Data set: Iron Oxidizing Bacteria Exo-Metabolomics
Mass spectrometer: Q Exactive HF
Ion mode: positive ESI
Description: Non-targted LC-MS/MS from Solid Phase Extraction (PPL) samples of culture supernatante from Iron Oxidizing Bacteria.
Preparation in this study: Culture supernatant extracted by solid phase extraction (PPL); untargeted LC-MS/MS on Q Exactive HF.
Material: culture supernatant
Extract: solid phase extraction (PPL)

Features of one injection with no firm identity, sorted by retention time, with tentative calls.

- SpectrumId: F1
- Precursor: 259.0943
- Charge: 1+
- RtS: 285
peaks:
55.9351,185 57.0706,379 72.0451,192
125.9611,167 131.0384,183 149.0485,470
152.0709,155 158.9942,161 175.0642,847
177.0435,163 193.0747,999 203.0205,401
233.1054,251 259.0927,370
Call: Ion formula probably C10H20KO5+. This ion alone may not settle the call. Some main peaks are unassigned, so the spectrum may be mixed.

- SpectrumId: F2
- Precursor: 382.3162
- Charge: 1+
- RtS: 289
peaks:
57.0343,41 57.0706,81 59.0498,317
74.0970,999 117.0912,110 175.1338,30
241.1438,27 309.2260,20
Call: By mass alone: 117.0912 C6H13O2+, 74.0970 C4H12N+. Formula: undetermined. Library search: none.

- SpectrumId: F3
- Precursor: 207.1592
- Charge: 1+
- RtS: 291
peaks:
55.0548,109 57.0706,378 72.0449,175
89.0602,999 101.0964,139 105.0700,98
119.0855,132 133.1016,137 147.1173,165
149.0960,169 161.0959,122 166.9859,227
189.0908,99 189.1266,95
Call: Ion C10H23O4+, likely [M+H]+ of C10H22O4; structure open. Estimated probability 0.73.
Annotated peaks: m/z 55.0548 C4H7+; m/z 57.0706 C4H9+; m/z 89.0602 C4H9O2+; m/z 101.0964 C6H13O+; m/z 105.0700 C8H9+; m/z 119.0855 C9H11+
Possible structures for C10H22O4 [M+H]+ (probability): 0.24 Triethylene glycol monobutyl ether, CCCCOCCOCCOCCO; 0.76 none of these

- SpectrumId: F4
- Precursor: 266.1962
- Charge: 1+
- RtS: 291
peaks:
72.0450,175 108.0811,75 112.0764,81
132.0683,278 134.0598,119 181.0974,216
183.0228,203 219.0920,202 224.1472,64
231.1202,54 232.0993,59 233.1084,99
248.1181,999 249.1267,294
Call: Ion formula probably C12H28NO5+. This ion alone may not settle the call. Some main peaks are unassigned, so the spectrum may be mixed.

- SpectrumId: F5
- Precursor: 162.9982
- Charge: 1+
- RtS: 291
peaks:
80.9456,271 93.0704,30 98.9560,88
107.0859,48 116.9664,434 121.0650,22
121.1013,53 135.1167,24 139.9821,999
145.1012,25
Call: Likely inorganic or metal-containing ion. Estimated probability 0.80.

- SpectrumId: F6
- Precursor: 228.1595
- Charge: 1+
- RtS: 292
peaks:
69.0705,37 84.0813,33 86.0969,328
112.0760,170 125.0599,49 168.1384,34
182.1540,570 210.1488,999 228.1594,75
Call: Ion C12H22NO3+, likely [M+H]+ of C12H21NO3; structure open. Estimated probability 0.86.
Annotated peaks: m/z 86.0969 C5H12N+; m/z 112.0760 C6H10NO+; m/z 125.0599 C7H9O2+; m/z 182.1540 C11H20NO+; m/z 210.1488 C12H20NO2+; m/z 228.1594 C12H22NO3+ (precursor)

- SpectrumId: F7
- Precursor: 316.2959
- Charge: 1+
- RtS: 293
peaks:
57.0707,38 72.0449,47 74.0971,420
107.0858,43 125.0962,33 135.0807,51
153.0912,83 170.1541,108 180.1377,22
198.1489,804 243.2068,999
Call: Tentative formulas, best first: C17H38N3O2+ 0.59. Top candidate: [M+H]+ of C17H37N3O2. If C17H38N3O2+: fragment formulas: 243.2068 C13H27N2O2+, 170.1541 C10H20NO+, 153.0912 C9H13O2+, 135.0807 C9H11O+, 107.0858 C8H11+, 74.0971 C4H12N+, 72.0449 C3H6NO+. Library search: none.

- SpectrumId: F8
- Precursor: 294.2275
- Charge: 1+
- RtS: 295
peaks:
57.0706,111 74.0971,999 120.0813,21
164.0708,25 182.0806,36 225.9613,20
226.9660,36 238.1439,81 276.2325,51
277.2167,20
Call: Ion formula probably C14H32NO5+. This ion alone may not settle the call. Estimated probability 0.52.
Annotated peaks: m/z 57.0706 C4H9+; m/z 74.0971 C4H12N+

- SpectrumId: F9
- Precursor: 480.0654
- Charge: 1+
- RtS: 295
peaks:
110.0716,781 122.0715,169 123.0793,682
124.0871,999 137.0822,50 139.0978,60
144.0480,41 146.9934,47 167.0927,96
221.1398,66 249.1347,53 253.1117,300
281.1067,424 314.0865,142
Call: By mass alone: 167.0927 C7H11N4O+, 139.0978 C6H11N4+, 124.0871 C6H10N3+, 122.0715 C6H8N3+, 110.0716 C5H8N3+. Often a marker: 110.0716 (histidine immonium); isomers are possible. Tentative formulas, best first: C12H21N5NaO10P2+ 0.11. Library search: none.

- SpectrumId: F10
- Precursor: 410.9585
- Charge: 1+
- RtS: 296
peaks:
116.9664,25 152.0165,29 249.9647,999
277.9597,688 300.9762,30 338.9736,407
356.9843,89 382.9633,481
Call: Likely inorganic or metal-containing ion. Estimated probability 0.80.

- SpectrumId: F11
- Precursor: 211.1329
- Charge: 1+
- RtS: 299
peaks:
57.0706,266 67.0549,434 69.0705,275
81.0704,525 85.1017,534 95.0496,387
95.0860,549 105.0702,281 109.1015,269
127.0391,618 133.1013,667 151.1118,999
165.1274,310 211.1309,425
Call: Mass differences fit CH2O2 to 165.1274, C2H4O2 to 151.1118. By mass alone: 165.1274 C11H17O+, 151.1118 C10H15O+, 133.1013 C10H13+, 127.0391 C6H7O3+, 109.1015 C8H13+, 105.0702 C8H9+, 95.0860 C7H11+, 95.0496 C6H7O+, 85.1017 C6H13+, 81.0704 C6H9+, 69.0705 C5H9+, 67.0549 C5H7+. Formula: undetermined. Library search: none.

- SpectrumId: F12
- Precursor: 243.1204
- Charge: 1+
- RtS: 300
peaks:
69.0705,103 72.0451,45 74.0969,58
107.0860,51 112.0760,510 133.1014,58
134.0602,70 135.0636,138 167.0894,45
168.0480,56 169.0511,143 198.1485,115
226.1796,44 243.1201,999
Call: Ion formula probably C10H20NaO5+. This ion alone may not settle the call.

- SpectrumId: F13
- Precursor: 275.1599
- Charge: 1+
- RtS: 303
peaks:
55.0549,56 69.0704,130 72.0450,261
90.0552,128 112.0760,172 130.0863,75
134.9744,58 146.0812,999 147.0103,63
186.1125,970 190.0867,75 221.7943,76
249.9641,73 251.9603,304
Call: By mass alone: 146.0812 C6H12NO3+, 130.0863 C6H12NO2+, 112.0760 C6H10NO+, 90.0552 C3H8NO2+, 72.0450 C3H6NO+, 69.0704 C5H9+. Formula: undetermined. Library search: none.

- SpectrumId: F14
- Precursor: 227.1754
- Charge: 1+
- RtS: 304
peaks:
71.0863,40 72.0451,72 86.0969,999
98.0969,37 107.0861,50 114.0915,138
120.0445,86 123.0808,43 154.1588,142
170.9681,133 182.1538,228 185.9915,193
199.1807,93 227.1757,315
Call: Tentatively Cyclo(L-leucyl-leucyl), CC(C)CC1NC(=O)C(CC(C)C)NC1=O or a related isomer (C12H22N2O2, [M+H]+). Likely class: Carboxylic acids and derivatives. Estimated probability 0.52.
Annotated peaks: m/z 71.0863 C5H11+; m/z 72.0451 C3H6NO+; m/z 86.0969 C5H12N+; m/z 107.0861 C8H11+; m/z 114.0915 C6H12NO+; m/z 120.0445 C7H6NO+; m/z 123.0808 C8H11O+; m/z 154.1588 C10H20N+; m/z 182.1538 C11H20NO+; m/z 199.1807 C11H23N2O+; m/z 227.1757 C12H23N2O2+ (precursor)
Possible structures for C12H22N2O2 [M+H]+ (probability): 0.30 Cyclo(L-leucyl-leucyl), CC(C)CC1NC(=O)C(CC(C)C)NC1=O; 0.04 Cyclo-(Leu-Ile), CCC(C)C1N=C(O)C(CC(C)C)N=C1O; 0.66 none of these

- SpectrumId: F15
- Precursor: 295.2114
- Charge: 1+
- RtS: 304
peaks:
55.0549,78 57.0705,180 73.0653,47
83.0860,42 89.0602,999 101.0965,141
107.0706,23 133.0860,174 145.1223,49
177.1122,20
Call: [M+H]+ of C14H30O6; best candidate, uncertain: 2-[2-[2-[2-(2-butoxyethoxy)ethoxy]ethoxy]ethoxy]ethanol, CCCCOCCOCCOCCOCCOCCO. Likely class: Organooxygen compounds. Estimated probability 0.68.
Annotated peaks: m/z 55.0549 C4H7+; m/z 57.0705 C4H9+; m/z 73.0653 C4H9O+; m/z 83.0860 C6H11+; m/z 89.0602 C4H9O2+; m/z 101.0965 C6H13O+; m/z 133.0860 C6H13O3+; m/z 145.1223 C8H17O2+
Possible structures for C14H30O6 [M+H]+ (probability): 0.68 2-[2-[2-[2-(2-butoxyethoxy)ethoxy]ethoxy]ethoxy]ethanol, CCCCOCCOCCOCCOCCOCCO; 0.32 none of these

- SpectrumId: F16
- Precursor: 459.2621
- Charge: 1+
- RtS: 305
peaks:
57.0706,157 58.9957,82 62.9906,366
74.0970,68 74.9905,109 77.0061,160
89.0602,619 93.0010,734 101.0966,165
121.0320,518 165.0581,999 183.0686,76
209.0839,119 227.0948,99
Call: By mass alone: 101.0966 C6H13O+, 89.0602 C4H9O2+, 74.0970 C4H12N+. Often a marker: 89.0602 (polyethylene glycol unit); isomers are possible. Formula: undetermined. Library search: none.

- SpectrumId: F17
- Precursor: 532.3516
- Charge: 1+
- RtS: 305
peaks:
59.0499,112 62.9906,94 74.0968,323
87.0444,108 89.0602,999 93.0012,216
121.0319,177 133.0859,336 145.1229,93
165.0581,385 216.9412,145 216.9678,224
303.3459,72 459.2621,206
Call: Ion formula probably C24H54NO9S+. This spectrum alone may not be enough to confirm it. Estimated probability 0.57.
Annotated peaks: m/z 59.0499 C3H7O+; m/z 62.9906 CH3OS+; m/z 87.0444 C4H7O2+; m/z 89.0602 C4H9O2+; m/z 93.0012 C2H5O2S+; m/z 121.0319 C4H9O2S+; m/z 133.0859 C6H13O3+; m/z 145.1229 C8H17O2+; m/z 165.0581 C6H13O3S+

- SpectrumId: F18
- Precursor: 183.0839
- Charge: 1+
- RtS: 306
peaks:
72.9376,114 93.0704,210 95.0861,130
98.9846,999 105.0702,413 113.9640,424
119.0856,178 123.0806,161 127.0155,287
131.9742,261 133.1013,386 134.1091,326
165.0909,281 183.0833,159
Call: Ion formula probably C10H15OS+. Some main peaks are unassigned, so the spectrum may be mixed.

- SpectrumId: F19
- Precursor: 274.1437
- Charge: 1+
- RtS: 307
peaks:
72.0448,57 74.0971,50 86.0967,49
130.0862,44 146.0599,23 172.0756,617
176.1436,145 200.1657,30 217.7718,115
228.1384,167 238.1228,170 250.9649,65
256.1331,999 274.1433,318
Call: Ion C16H20NO3+, likely [M+H]+ of C16H19NO3; structure open. Estimated probability 0.76.
Annotated peaks: m/z 72.0448 C3H6NO+; m/z 74.0971 C4H12N+; m/z 86.0967 C5H12N+; m/z 130.0862 C6H12NO2+; m/z 172.0756 C11H10NO+; m/z 176.1436 C12H18N+; m/z 228.1384 C15H18NO+; m/z 238.1228 C16H16NO+; m/z 256.1331 C16H18NO2+; m/z 274.1433 C16H20NO3+ (precursor)

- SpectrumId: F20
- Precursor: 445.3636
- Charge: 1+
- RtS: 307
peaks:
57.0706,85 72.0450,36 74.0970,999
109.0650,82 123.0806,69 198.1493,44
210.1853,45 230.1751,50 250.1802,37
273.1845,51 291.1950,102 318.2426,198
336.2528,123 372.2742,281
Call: By mass alone: 123.0806 C8H11O+, 109.0650 C7H9O+, 74.0970 C4H12N+. Tentative formulas, best first: C24H49N2O5+ 0.33. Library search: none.

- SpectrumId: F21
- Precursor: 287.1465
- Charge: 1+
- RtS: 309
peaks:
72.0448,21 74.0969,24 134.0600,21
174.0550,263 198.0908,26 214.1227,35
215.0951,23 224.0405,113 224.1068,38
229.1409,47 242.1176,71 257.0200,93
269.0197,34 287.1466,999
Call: Ion formula probably C12H24NaO6+. This ion alone may not settle the call.

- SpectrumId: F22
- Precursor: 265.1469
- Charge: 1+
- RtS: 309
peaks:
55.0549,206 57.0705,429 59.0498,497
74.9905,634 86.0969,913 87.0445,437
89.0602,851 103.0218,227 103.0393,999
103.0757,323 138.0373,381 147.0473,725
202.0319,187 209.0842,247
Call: Mass differences fit C4H8 to 209.0842. By mass alone: 103.0757 C5H11O2+, 103.0393 C4H7O3+, 89.0602 C4H9O2+, 87.0445 C4H7O2+, 86.0969 C5H12N+, 59.0498 C3H7O+, 57.0705 C4H9+. Often a marker: 89.0602 (polyethylene glycol unit), 86.0969 (leucine or isoleucine immonium); isomers are possible. Formula: undetermined. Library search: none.

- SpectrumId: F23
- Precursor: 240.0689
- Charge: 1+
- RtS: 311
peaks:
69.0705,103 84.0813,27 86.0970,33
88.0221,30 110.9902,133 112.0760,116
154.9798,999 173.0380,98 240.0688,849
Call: [M+H]+ of C11H13NO3S; best candidate, uncertain: 5-(piperidine-1-carbonyl)thiophene-2-carboxylic acid, O=C(O)c1ccc(C(=O)N2CCCCC2)s1. Likely class: Thiophenes. Estimated probability 0.50.
Annotated peaks: m/z 69.0705 C5H9+; m/z 110.9902 C5H3OS+; m/z 112.0760 C6H10NO+; m/z 240.0688 C11H14NO3S+ (precursor)
Possible structures for C11H13NO3S [M+H]+ (probability): 0.50 5-(piperidine-1-carbonyl)thiophene-2-carboxylic acid, O=C(O)c1ccc(C(=O)N2CCCCC2)s1; 0.50 none of these

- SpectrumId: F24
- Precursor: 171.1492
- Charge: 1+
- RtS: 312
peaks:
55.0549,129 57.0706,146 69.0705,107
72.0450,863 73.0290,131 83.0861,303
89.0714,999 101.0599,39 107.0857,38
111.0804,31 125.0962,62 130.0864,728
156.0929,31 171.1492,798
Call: Ion C9H19N2O+, likely [M+H]+ of C9H18N2O; structure open. Estimated probability 0.87.
Annotated peaks: m/z 55.0549 C4H7+; m/z 57.0706 C4H9+; m/z 69.0705 C5H9+; m/z 72.0450 C3H6NO+; m/z 83.0861 C6H11+; m/z 89.0714 C3H9N2O+; m/z 125.0962 C8H13O+; m/z 171.1492 C9H19N2O+ (precursor)
Possible structures for C9H18N2O [M+H]+ (probability): 0.47 3-Cyclohexyl-1,1-dimethylurea, CN(C)C(=O)NC1CCCCC1; 0.53 none of these

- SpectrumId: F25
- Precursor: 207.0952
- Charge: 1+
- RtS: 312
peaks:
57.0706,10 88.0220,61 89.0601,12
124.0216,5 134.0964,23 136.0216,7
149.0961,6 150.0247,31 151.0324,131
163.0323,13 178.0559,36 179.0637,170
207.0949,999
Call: [M+H]+ of C11H14N2S; best candidate, uncertain: N,N-diethyl-1,3-benzothiazol-2-amine, CCN(CC)c1nc2ccccc2s1. Likely class: Benzothiazoles. Estimated probability 0.61.
Annotated peaks: m/z 57.0706 C4H9+; m/z 88.0220 C3H6NS+; m/z 134.0964 C9H12N+; m/z 136.0216 C7H6NS+; m/z 150.0247 C7H6N2S+•; m/z 151.0324 C7H7N2S+; m/z 163.0323 C8H7N2S+; m/z 178.0559 C9H10N2S+•; m/z 179.0637 C9H11N2S+; m/z 207.0949 C11H15N2S+ (precursor)
Possible structures for C11H14N2S [M+H]+ (probability): 0.61 N,N-diethyl-1,3-benzothiazol-2-amine, CCN(CC)c1nc2ccccc2s1; 0.39 none of these

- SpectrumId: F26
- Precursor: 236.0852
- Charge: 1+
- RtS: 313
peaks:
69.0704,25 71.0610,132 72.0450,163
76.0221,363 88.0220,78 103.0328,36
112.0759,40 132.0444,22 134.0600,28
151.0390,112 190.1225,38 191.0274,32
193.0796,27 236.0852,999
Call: Ion C11H14N3OS+, likely [M+H]+ of C11H13N3OS; structure open. Likely class: Benzene and substituted derivatives. Estimated probability 0.86.
Annotated peaks: m/z 69.0704 C5H9+; m/z 71.0610 C3H7N2+; m/z 72.0450 C3H6NO+; m/z 76.0221 C2H6NS+; m/z 88.0220 C3H6NS+; m/z 103.0328 C3H7N2S+; m/z 112.0759 C6H10NO+; m/z 132.0444 C8H6NO+; m/z 134.0600 C8H8NO+; m/z 191.0274 C9H7N2OS+; m/z 193.0796 C10H13N2S+; m/z 236.0852 C11H14N3OS+ (precursor)

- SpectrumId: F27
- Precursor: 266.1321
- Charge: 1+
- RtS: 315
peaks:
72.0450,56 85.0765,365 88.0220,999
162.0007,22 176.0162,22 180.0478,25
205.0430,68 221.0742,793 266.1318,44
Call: Mass differences fit C2H7N to 221.0742. By mass alone: 85.0765 C4H9N2+, 72.0450 C3H6NO+. Formula: undetermined. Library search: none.

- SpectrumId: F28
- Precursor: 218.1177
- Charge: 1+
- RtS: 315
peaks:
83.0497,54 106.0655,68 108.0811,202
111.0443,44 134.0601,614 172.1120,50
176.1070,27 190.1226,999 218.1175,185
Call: Tentatively 6-(4-methylanilino)-6-oxohexanoic acid, Cc1ccc(NC(=O)CCCCC(=O)O)cc1 or a related isomer (C13H17NO3, [M+H-H2O]+). Estimated probability 0.51.
Annotated peaks: m/z 83.0497 C5H7O+; m/z 106.0655 C7H8N+; m/z 108.0811 C7H10N+; m/z 111.0443 C6H7O2+; m/z 134.0601 C8H8NO+; m/z 172.1120 C12H14N+; m/z 190.1226 C12H16NO+; m/z 218.1175 C13H16NO2+ (precursor)
Possible structures for C13H17NO3 [M+H-H2O]+ (probability): 0.39 6-(4-methylanilino)-6-oxohexanoic acid, Cc1ccc(NC(=O)CCCCC(=O)O)cc1; 0.61 none of these

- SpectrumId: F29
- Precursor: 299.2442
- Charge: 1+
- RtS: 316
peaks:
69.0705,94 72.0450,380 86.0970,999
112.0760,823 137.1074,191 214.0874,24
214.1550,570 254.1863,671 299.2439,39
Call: Mass differences fit C2H7N to 254.1863. Tentative formulas, best first: C15H31N4O2+ 0.77. Top candidate: [M+H]+ of C15H30N4O2. If C15H31N4O2+: assigned ions: 254.1863 C13H24N3O2+, 214.1550 C10H20N3O2+, 137.1074 C8H13N2+, 112.0760 C6H10NO+, 86.0970 C5H12N+, 72.0450 C3H6NO+, 69.0705 C5H9+. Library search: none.
